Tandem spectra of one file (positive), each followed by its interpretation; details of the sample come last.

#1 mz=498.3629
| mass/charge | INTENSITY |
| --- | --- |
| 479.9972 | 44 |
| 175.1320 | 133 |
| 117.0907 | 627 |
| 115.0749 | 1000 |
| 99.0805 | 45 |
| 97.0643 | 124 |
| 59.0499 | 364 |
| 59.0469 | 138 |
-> C24H52NO9+; most likely C24H48O9 as [M+NH4]+. No structure assigned. Retention time: 446 s.
Peak assignments: 59.0499: C3H7O+; 97.0643: C6H9O+; 99.0805: C6H11O+; 115.0749: C6H11O2+; 117.0907: C6H13O2+; 175.1320: C9H19O3+

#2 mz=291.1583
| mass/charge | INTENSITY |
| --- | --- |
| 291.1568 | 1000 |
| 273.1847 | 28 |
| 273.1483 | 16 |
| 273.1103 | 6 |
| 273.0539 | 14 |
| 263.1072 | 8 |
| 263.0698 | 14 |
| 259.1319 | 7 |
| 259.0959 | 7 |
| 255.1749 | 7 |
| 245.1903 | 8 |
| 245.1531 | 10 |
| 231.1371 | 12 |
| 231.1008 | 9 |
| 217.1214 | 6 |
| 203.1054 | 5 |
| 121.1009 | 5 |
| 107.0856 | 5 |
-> Tentative composition C17H23O4+. A better scan would help confirm this. Retention time: 449 s.

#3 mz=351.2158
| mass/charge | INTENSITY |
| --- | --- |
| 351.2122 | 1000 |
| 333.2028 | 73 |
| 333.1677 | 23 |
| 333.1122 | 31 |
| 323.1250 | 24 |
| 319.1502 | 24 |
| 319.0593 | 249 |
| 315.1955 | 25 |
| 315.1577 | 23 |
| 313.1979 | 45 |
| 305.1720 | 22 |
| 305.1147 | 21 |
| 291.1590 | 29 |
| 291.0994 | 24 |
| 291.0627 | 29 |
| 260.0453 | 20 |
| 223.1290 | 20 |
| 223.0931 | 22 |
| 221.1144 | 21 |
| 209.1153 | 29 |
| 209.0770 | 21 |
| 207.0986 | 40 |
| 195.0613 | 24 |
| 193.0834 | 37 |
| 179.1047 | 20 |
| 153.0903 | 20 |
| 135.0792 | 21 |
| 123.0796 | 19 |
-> Precursor loses 2 H2O to 315.1955. Low-mass fragments fit 123.0796 C8H11O+. Retention time: 453 s.

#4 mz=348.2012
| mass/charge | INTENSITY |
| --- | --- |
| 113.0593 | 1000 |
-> Tentative composition C16H30NO7+. A better scan would help confirm this. Retention time: 456 s.
Peak assignments: 113.0593: C6H9O2+

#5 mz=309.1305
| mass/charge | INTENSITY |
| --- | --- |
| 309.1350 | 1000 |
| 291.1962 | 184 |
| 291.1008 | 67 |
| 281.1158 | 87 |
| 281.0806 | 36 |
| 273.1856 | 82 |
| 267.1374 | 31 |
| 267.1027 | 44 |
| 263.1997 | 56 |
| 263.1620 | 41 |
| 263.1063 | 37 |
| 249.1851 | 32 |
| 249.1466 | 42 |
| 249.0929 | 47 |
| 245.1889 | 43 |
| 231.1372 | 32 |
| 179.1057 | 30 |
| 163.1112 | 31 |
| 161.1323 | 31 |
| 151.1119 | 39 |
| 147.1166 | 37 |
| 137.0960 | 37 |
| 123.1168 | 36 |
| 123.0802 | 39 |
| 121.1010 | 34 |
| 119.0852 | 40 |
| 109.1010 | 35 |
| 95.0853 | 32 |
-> Low-mass fragments fit 163.1112 C11H15O+, 147.1166 C11H15+, 137.0960 C9H13O+, 123.1168 C9H15+, 123.0802 C8H11O+, 121.1010 C9H13+, 119.0852 C9H11+, 109.1010 C8H13+, 95.0853 C7H11+. Retention time: 457 s.

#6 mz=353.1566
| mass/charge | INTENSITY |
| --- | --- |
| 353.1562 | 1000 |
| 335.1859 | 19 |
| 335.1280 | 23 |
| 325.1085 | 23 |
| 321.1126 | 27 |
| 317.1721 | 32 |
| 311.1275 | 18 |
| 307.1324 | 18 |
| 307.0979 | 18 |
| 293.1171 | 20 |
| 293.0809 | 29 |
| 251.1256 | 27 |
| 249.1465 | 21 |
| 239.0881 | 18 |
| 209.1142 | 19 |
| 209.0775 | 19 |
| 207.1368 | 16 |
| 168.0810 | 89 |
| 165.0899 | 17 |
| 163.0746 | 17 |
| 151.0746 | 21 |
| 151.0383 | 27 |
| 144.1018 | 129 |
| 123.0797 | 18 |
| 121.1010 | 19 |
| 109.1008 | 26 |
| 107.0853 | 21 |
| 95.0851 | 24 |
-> Tentative composition C16H26NaO7+. Another ion of the same compound would help confirm this. Retention time: 458 s.

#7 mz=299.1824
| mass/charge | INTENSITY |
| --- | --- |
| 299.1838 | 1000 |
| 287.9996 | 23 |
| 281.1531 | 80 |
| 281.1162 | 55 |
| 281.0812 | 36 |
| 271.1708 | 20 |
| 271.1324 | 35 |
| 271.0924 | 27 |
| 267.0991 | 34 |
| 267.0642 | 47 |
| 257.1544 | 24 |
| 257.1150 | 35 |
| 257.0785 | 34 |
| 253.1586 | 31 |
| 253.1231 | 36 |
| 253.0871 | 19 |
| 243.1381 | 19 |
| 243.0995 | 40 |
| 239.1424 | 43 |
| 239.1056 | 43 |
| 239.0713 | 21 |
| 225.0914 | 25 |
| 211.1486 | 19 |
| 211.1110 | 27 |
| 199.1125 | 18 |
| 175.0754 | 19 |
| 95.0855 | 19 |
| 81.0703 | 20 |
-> Low-mass fragments fit 95.0855 C7H11+. Retention time: 460 s.

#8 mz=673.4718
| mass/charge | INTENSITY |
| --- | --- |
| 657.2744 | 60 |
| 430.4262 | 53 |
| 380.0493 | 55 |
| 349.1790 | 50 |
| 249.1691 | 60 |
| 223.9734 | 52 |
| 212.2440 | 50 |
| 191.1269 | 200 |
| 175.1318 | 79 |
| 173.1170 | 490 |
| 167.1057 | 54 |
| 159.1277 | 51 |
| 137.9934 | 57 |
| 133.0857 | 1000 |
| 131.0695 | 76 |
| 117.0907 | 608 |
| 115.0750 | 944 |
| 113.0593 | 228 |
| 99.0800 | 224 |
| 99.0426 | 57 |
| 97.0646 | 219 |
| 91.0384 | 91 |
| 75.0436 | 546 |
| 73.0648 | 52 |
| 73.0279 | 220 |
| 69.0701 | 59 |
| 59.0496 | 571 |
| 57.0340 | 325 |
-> C33H69O13+; most likely C33H68O13 as [M+H]+. No structure assigned. Retention time: 462 s.
Peak assignments: 57.0340: C3H5O+; 59.0496: C3H7O+; 69.0701: C5H9+; 73.0279: C3H5O2+; 73.0648: C4H9O+; 75.0436: C3H7O2+; 91.0384: C3H7O3+; 97.0646: C6H9O+; 99.0800: C6H11O+; 113.0593: C6H9O2+; 115.0750: C6H11O2+; 117.0907: C6H13O2+; 131.0695: C6H11O3+; 133.0857: C6H13O3+; 167.1057: C10H15O2+; 173.1170: C9H17O3+; 175.1318: C9H19O3+; 191.1269: C9H19O4+; 249.1691: C12H25O5+
Possible structures for C33H68O13 [M+H]+ (probability): CC(COCC(C)OC(C)COCC(C)OC(C)CO)OCC(O)COCC(C)OCC(C)OC(C)COCC(C)OC(C)CO (0.18); CC(O)COC(C)COC(C)COC(C)COC(C)COC(C)COC(C)COC(C)COC(C)COC(C)COCC(O)CO (in silico) (0.04); CC(CO)OCC(C)OCC(C)OCC(C)OCC(C)OCC(C)OCC(C)OCC(C)OCC(C)OCC(C)OCC(O)CO (in silico) (0.04); other (0.74)

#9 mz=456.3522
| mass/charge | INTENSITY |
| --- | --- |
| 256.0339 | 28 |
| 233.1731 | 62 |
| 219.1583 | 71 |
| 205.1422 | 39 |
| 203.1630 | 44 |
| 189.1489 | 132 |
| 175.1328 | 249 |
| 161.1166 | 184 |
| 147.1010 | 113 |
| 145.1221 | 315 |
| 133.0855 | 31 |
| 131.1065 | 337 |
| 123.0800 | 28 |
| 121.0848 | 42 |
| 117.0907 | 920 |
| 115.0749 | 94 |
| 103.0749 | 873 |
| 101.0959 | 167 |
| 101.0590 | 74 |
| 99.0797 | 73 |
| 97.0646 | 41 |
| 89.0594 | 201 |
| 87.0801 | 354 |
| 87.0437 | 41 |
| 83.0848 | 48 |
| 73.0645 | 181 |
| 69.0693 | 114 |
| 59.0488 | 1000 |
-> Tentative composition C22H50NO8+. The call may need more than this one scan. Retention time: 462 s.
Peak assignments: 59.0488: C3H7O+; 69.0693: C5H9+; 73.0645: C4H9O+; 83.0848: C6H11+; 87.0437: C4H7O2+; 87.0801: C5H11O+; 89.0594: C4H9O2+; 97.0646: C6H9O+; 99.0797: C6H11O+; 101.0590: C5H9O2+; 101.0959: C6H13O+; 103.0749: C5H11O2+; 115.0749: C6H11O2+; 117.0907: C6H13O2+; 121.0848: C5H13O3+; 131.1065: C7H15O2+; 145.1221: C8H17O2+; 147.1010: C7H15O3+; 161.1166: C8H17O3+; 175.1328: C9H19O3+; 189.1489: C10H21O3+; 203.1630: C11H23O3+; 219.1583: C11H23O4+

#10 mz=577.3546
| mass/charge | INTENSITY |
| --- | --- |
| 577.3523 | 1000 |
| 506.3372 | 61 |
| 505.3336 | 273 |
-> Tentative composition C27H54NaO11+. Retention time: 470 s.
Peak assignments: 505.3336: C24H50NaO9+ (loss of C3H4O2); 577.3523: C27H54NaO11+ precursor

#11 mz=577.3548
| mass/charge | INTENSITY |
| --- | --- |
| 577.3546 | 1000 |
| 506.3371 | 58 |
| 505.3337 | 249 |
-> Tentative composition C27H54NaO11+. Retention time: 472 s.
Peak assignments: 505.3337: C24H50NaO9+ (loss of C3H4O2); 577.3546: C27H54NaO11+ precursor

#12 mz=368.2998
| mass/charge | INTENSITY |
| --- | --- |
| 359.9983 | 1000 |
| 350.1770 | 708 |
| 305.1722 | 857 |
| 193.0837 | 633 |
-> Tentative composition C18H42NO6+. Another ion of the same compound would help confirm this. Retention time: 475 s.

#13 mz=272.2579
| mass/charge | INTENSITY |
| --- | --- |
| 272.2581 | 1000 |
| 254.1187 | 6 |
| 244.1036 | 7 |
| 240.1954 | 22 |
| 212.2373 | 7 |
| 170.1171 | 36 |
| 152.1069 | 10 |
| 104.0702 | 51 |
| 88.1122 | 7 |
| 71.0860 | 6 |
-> C16H34NO2+; most likely C16H33NO2 as [M+H]+. No structure assigned. Retention time: 481 s.

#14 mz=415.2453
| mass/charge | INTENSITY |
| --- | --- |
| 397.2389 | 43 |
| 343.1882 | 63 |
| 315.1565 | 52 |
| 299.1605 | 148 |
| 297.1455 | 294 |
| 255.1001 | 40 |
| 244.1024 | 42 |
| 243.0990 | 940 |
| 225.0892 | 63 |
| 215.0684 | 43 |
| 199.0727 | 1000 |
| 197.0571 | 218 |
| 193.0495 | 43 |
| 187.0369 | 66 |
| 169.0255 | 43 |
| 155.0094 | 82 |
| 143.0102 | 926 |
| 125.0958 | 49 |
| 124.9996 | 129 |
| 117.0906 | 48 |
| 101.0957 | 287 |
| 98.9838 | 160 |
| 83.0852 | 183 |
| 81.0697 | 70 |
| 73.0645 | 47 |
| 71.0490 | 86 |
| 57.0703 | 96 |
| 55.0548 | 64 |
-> C18H40O8P+; most likely C18H39O8P as [M+H]+. No structure assigned. Retention time: 485 s.
Peak assignments: 55.0548: C4H7+; 57.0703: C4H9+; 71.0490: C4H7O+; 73.0645: C4H9O+; 81.0697: C6H9+; 83.0852: C6H11+; 98.9838: H4O4P+; 101.0957: C6H13O+; 117.0906: C6H13O2+; 124.9996: C2H6O4P+; 125.0958: C8H13O+; 143.0102: C2H8O5P+; 155.0094: C3H8O5P+; 169.0255: C4H10O5P+; 187.0369: C4H12O6P+; 197.0571: C6H14O5P+; 199.0727: C6H16O5P+; 243.0990: C8H20O6P+; 297.1455: C12H26O6P+; 299.1605: C12H28O6P+; 315.1565: C12H28O7P+
Possible structures for C18H39O8P [M+H]+ (probability): bis(2-butoxyethyl) 2-(3-hydroxybutoxy)ethyl phosphate, CCCCOCCOP(=O)(OCCOCCCC)OCCOCCC(C)O (0.30); bis(2-butoxyethyl) 2-(2-hydroxybutoxy)ethyl phosphate, CCCCOCCOP(=O)(OCCOCCCC)OCCOCC(O)CC (in silico) (0.06); bis(2-butoxyethyl) 2-(4-hydroxybutoxy)ethyl phosphate, CCCCOCCOP(=O)(OCCOCCCC)OCCOCCCCO (0.05); bis(2-butoxyethyl) 2-(1-hydroxybutoxy)ethyl phosphate, CCCCOCCOP(=O)(OCCOCCCC)OCCOC(O)CCC (0.05); other (0.54)

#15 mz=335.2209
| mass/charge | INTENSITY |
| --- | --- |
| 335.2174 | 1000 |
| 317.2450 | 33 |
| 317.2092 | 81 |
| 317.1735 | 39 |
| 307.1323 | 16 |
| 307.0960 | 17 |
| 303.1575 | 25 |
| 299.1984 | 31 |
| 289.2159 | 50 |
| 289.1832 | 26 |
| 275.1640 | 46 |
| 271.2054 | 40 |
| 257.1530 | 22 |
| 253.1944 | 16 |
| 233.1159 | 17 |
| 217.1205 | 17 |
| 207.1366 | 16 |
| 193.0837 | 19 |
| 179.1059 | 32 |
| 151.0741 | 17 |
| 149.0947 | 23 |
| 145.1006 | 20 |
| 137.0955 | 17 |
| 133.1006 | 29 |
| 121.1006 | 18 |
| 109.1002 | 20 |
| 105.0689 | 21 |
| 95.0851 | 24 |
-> Precursor loses H2O to 317.2092, 2 H2O to 299.1984, CH2O2 to 289.2159, CH2O2 + H2O to 271.2054. Low-mass fragments fit 145.1006 C11H13+, 137.0955 C9H13O+, 133.1006 C10H13+, 121.1006 C9H13+, 95.0851 C7H11+. Retention time: 496 s.

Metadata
Source given for the study: environmental samples
Mass spectrometer: LTQ Orbitrap Elite
This injection: material: aerosol; method: LC-MS/MS positive mode, LTQ Orbitrap Elite; setting: coastal air; site: Border Field; latitude and longitude as deposited: 32.54 N, 117.12 W
Dataset: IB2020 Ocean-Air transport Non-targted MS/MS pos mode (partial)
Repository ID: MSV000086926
